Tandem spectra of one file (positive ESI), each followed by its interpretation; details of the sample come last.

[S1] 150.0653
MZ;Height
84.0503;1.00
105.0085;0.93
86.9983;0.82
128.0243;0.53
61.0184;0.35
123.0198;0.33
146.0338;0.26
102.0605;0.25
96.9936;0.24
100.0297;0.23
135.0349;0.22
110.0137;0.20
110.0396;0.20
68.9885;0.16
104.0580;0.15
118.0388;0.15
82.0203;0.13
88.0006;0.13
Neutral losses: CH4O to 118.0388, C2H7N to 105.0085. Observed at 0.4 min.

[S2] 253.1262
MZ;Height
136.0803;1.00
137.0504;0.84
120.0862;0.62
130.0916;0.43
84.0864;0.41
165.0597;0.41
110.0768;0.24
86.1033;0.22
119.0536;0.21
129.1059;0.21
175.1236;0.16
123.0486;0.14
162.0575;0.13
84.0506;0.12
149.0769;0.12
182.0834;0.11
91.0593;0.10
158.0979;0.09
Not annotated. Observed at 0.9 min.

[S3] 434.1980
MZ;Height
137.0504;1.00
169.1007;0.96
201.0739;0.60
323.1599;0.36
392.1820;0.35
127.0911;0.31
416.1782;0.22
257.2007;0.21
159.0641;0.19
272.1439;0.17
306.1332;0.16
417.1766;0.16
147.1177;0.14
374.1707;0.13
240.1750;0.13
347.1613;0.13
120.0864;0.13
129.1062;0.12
Neutral losses: C6H10O5 to 272.1439. Observed at 0.9 min.

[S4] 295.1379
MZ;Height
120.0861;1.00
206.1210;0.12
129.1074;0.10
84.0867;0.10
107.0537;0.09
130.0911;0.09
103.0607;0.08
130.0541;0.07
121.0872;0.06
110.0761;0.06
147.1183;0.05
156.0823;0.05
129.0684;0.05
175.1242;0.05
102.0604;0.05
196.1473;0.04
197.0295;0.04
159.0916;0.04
Unassigned. Observed at 1.2 min.

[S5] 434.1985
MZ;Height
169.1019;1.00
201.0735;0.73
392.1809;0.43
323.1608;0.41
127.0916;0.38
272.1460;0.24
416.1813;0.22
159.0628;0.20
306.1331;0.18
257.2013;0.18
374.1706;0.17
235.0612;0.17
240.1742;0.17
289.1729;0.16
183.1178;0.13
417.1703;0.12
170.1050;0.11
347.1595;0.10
Neutral losses: NH3 to 417.1703, C6H10O5 to 272.1460. Observed at 1.3 min.

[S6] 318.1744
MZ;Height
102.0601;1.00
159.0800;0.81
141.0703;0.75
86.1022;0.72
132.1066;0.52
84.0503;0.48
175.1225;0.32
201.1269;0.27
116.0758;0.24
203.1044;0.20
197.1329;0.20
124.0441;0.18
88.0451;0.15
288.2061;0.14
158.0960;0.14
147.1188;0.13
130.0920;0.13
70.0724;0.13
Reads as calcium adduct ion (CaC17H28NO2+). (p = 0.58). Observed at 2.4 min.

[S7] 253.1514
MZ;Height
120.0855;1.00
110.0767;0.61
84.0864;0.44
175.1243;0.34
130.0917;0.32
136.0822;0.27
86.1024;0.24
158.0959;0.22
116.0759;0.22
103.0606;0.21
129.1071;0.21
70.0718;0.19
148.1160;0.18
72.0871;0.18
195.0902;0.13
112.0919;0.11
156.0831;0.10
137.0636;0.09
Tentative composition C11H22N2NaO3+. This ion alone may not settle the call. Some main peaks are unassigned, so the spectrum may be mixed. Observed at 2.4 min.

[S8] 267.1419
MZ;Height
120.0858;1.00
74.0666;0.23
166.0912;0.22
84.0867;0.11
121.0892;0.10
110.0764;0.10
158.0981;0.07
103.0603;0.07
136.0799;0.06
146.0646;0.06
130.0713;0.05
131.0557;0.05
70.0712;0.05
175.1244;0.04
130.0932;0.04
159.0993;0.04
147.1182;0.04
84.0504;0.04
Tentative composition C18H19O2+. This spectrum alone may not be enough to confirm it. Some main peaks are unassigned, so the spectrum may be mixed. Observed at 2.5 min.

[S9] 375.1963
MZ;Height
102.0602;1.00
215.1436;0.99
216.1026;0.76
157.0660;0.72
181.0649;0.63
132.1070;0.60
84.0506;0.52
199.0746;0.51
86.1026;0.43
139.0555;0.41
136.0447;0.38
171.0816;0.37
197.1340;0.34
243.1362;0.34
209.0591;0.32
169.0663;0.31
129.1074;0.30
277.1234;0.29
Reads as calcium adduct ion (CaC16H34N3O2Cl+). (p = 0.60). Observed at 2.5 min.

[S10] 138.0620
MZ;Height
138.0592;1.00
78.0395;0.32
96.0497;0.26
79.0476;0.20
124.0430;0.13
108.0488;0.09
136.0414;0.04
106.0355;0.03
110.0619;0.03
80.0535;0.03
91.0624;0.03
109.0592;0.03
Neutral losses: CH4O to 106.0355. Observed at 2.6 min.

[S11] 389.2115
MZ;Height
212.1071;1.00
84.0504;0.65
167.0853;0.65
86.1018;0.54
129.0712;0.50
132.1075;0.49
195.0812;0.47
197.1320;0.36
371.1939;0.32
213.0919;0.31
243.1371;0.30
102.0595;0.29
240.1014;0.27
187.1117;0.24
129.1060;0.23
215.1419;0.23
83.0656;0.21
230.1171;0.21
Not annotated. Observed at 2.6 min.

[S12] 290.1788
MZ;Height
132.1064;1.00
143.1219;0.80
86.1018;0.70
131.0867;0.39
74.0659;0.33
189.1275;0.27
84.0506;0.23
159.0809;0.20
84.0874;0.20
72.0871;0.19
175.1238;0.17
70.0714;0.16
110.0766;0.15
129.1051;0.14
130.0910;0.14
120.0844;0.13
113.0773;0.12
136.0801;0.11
Not annotated. Observed at 2.6 min.

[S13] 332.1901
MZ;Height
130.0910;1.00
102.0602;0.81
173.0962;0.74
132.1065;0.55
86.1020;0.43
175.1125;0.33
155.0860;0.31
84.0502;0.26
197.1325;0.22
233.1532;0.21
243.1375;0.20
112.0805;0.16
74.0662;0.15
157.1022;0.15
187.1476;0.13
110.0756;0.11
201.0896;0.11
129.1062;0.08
Tentative composition C19H26NO4+. A better scan would help confirm this. Some main peaks are unassigned, so the spectrum may be mixed. Observed at 2.7 min.

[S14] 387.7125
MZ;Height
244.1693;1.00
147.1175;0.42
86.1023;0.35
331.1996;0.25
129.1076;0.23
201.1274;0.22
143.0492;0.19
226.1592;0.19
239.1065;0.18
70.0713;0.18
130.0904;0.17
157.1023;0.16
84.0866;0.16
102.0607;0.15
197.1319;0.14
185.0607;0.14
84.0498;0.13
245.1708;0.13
No annotation. Observed at 2.7 min.

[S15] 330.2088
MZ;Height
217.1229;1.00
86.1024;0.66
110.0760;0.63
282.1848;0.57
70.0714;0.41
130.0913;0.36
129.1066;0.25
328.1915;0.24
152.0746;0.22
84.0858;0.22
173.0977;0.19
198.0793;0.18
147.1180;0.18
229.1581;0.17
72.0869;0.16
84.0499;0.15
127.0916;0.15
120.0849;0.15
Not annotated. Observed at 2.7 min.

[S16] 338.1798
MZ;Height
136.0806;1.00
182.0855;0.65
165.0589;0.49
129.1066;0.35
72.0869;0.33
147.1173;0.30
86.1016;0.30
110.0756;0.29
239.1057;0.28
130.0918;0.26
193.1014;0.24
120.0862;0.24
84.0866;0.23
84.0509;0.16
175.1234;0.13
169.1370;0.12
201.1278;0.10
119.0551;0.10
Formula candidates: C18H28NO3S+ 0.33. Observed at 2.8 min.

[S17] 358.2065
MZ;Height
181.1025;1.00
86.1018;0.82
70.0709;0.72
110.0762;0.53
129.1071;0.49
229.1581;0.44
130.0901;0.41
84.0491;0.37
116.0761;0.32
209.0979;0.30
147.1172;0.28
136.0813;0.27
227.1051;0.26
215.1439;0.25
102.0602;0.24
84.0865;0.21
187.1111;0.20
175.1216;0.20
Tentative composition C21H28NO4+. A better scan would help confirm this. Some main peaks are unassigned, so the spectrum may be mixed. Observed at 2.8 min.

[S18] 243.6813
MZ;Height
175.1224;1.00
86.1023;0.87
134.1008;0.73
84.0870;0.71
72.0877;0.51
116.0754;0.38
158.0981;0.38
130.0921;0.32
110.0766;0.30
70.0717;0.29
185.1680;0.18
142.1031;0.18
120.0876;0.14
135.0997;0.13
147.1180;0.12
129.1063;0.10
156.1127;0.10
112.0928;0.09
No annotation. Observed at 2.8 min.

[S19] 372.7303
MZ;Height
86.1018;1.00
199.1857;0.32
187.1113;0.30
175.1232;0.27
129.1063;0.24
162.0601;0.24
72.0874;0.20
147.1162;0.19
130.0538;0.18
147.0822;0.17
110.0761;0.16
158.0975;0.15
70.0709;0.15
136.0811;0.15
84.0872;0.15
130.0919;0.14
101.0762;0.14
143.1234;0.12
Not annotated. Observed at 2.8 min.

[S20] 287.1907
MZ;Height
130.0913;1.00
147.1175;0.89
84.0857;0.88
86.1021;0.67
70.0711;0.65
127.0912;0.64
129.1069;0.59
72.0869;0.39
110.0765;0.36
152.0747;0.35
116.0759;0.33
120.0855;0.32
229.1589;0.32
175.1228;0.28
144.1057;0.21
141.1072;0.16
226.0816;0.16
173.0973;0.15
Unassigned. Observed at 2.8 min.

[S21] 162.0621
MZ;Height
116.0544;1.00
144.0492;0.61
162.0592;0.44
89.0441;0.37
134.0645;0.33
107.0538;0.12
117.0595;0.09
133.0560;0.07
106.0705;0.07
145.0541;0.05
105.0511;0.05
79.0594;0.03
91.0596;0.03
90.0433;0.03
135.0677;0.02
Main product ions: 144.0492 C6H10NOS+, 134.0645 C5H12NOS+, 116.0544 C5H10NS+, 107.0538 C4H11OS+, 106.0705 C4H12NS+. C6H12NO2S+; most likely C6H11NO2S as [M+H]+. No structure assigned. (p = 0.83). Observed at 2.8 min.

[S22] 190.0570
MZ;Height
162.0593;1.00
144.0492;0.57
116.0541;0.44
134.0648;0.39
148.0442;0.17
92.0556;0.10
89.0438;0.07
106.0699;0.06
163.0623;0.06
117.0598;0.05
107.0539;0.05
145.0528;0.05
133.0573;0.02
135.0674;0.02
Reads as aluminium adduct ion (AlC10H11O2+). (p = 0.58). Observed at 2.8 min.

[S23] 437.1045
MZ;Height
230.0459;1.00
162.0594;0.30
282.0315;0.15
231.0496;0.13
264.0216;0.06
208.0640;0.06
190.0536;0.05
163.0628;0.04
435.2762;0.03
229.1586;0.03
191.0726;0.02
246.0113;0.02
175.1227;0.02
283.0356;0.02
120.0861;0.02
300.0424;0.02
Formula candidates: C19H21N2O8S+ 0.09. Observed at 2.9 min.

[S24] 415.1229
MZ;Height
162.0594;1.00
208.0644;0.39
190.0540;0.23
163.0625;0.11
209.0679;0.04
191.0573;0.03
Formula candidates: C14H27N2O8S2+ 0.20. Observed at 2.9 min.

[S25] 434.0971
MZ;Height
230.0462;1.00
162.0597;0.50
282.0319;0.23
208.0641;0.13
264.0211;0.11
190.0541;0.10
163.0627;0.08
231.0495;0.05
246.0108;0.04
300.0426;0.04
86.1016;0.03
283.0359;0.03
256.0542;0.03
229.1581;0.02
Formula candidates: C15H21N3O10P+ 0.25. Observed at 2.9 min.

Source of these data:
Source: Mus musculus
MS platform: impact
Study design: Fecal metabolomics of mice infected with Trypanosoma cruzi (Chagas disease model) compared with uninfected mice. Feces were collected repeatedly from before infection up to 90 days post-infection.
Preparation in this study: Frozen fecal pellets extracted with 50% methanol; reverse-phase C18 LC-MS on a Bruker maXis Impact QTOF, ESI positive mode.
Time: day 10 post-infection
Treatment: uninfected control
Health: healthy
Infection phase: post
Extract: 50% methanol
Method: LC-MS C18 positive ESI, maXis Impact
Latitude and longitude as deposited: 32.84 N, 117.26 W
Material: feces
